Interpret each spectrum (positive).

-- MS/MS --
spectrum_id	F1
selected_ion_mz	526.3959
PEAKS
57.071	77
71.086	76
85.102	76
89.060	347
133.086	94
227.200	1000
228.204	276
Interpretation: Low-mass fragments fit 89.060 C4H9O2+, 85.102 C6H13+, 71.086 C5H11+, 57.071 C4H9+. Possible markers: 89.060 (polyethylene glycol unit). Observed at 1683 s.

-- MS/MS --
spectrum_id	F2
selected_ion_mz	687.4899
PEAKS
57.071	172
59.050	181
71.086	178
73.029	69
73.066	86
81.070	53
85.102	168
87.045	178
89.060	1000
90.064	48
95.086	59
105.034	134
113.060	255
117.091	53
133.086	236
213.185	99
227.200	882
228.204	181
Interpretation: Low-mass fragments fit 117.091 C6H13O2+, 113.060 C6H9O2+, 95.086 C7H11+, 89.060 C4H9O2+, 87.045 C4H7O2+, 85.102 C6H13+, 81.070 C6H9+, 73.066 C4H9O+, 73.029 C3H5O2+, 71.086 C5H11+, 59.050 C3H7O+, 57.071 C4H9+. Possible markers: 89.060 (polyethylene glycol unit). Observed at 1683 s.

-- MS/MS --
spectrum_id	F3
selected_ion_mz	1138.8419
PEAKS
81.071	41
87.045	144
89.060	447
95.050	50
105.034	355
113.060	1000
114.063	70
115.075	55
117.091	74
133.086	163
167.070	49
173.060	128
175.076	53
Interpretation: Low-mass fragments fit 117.091 C6H13O2+, 113.060 C6H9O2+, 89.060 C4H9O2+, 87.045 C4H7O2+. Possible markers: 89.060 (polyethylene glycol unit). Observed at 1683 s.

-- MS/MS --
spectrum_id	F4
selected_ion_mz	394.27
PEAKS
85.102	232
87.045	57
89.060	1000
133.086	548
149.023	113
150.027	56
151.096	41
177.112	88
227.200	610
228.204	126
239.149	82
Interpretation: Low-mass fragments fit 89.060 C4H9O2+, 87.045 C4H7O2+, 85.102 C6H13+. Possible markers: 89.060 (polyethylene glycol unit). Observed at 1684 s.

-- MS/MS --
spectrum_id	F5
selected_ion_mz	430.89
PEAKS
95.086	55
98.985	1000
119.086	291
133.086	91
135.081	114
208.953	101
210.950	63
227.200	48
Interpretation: Low-mass fragments fit 119.086 C9H11+, 95.086 C7H11+. Observed at 1686 s.

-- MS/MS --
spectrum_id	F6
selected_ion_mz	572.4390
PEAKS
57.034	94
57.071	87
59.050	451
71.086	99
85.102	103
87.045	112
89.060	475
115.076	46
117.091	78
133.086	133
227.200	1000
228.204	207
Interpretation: Low-mass fragments fit 89.060 C4H9O2+, 87.045 C4H7O2+, 85.102 C6H13+, 71.086 C5H11+, 59.050 C3H7O+, 57.071 C4H9+, 57.034 C3H5O+. Possible markers: 89.060 (polyethylene glycol unit). Observed at 1687 s.

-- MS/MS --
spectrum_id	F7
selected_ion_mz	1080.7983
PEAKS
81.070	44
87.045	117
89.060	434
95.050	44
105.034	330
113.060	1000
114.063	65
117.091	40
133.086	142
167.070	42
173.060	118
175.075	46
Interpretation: Low-mass fragments fit 113.060 C6H9O2+, 89.060 C4H9O2+, 87.045 C4H7O2+. Possible markers: 89.060 (polyethylene glycol unit). Observed at 1688 s.

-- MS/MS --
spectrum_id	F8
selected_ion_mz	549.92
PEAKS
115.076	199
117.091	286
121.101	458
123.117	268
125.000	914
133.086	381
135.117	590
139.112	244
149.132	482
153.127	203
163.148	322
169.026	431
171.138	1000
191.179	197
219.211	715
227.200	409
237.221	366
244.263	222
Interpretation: Low-mass fragments fit 135.117 C10H15+, 123.117 C9H15+, 121.101 C9H13+, 117.091 C6H13O2+, 115.076 C6H11O2+. Observed at 1688 s.

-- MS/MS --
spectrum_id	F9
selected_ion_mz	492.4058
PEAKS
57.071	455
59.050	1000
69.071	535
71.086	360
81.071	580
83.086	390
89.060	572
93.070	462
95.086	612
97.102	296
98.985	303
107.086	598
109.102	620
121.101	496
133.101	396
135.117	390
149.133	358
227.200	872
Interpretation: Low-mass fragments fit 149.133 C11H17+, 135.117 C10H15+, 121.101 C9H13+, 109.102 C8H13+, 107.086 C8H11+, 97.102 C7H13+, 95.086 C7H11+, 93.070 C7H9+, 89.060 C4H9O2+, 83.086 C6H11+, 81.071 C6H9+, 71.086 C5H11+, 69.071 C5H9+, 59.050 C3H7O+, 57.071 C4H9+. Possible markers: 89.060 (polyethylene glycol unit). Observed at 1689 s.

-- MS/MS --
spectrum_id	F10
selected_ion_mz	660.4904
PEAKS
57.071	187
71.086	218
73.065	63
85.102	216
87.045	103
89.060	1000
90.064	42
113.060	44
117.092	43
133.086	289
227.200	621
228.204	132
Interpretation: Low-mass fragments fit 89.060 C4H9O2+, 87.045 C4H7O2+, 85.102 C6H13+, 73.065 C4H9O+, 71.086 C5H11+, 57.071 C4H9+. Possible markers: 89.060 (polyethylene glycol unit). Observed at 1690 s.

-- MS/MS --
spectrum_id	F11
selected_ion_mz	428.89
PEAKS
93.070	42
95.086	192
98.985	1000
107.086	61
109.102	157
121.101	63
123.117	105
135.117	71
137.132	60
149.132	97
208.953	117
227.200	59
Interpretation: Low-mass fragments fit 149.132 C11H17+, 137.132 C10H17+, 135.117 C10H15+, 123.117 C9H15+, 121.101 C9H13+, 109.102 C8H13+, 107.086 C8H11+, 95.086 C7H11+. Observed at 1690 s.

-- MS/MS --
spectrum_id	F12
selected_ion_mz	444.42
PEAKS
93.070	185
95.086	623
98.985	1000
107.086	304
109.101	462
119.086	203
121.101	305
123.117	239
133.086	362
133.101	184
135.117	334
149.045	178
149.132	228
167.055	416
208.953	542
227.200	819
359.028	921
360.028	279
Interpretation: Low-mass fragments fit 149.132 C11H17+, 135.117 C10H15+, 123.117 C9H15+, 121.101 C9H13+, 119.086 C9H11+, 109.101 C8H13+, 107.086 C8H11+, 95.086 C7H11+, 93.070 C7H9+. Observed at 1692 s.

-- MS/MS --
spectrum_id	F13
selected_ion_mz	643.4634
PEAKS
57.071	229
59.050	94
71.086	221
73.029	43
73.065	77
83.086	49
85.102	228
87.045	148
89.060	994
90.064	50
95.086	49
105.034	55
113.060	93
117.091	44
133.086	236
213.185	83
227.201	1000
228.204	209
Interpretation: Low-mass fragments fit 113.060 C6H9O2+, 89.060 C4H9O2+, 87.045 C4H7O2+, 85.102 C6H13+, 73.065 C4H9O+, 71.086 C5H11+, 59.050 C3H7O+, 57.071 C4H9+. Possible markers: 89.060 (polyethylene glycol unit). Observed at 1693 s.

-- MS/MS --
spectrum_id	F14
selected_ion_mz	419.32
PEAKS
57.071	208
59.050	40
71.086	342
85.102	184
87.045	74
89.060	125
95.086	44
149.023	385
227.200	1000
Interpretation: Low-mass fragments fit 89.060 C4H9O2+, 87.045 C4H7O2+, 85.102 C6H13+, 71.086 C5H11+, 57.071 C4H9+. Observed at 1693 s.

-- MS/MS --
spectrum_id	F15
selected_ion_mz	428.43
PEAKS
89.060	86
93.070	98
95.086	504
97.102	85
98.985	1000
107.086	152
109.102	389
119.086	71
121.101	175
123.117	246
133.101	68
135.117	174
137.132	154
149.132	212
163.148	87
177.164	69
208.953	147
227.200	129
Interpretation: Low-mass fragments fit 149.132 C11H17+, 137.132 C10H17+, 135.117 C10H15+, 123.117 C9H15+, 121.101 C9H13+, 119.086 C9H11+, 109.102 C8H13+, 107.086 C8H11+, 97.102 C7H13+, 95.086 C7H11+, 93.070 C7H9+, 89.060 C4H9O2+. Observed at 1693 s.

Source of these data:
Source: Theonella swinhoei
MS platform: Q Exactive
Preparation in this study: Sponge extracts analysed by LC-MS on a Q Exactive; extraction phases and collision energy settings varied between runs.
Project: Theonella swinhoei (white chemotype)
Repository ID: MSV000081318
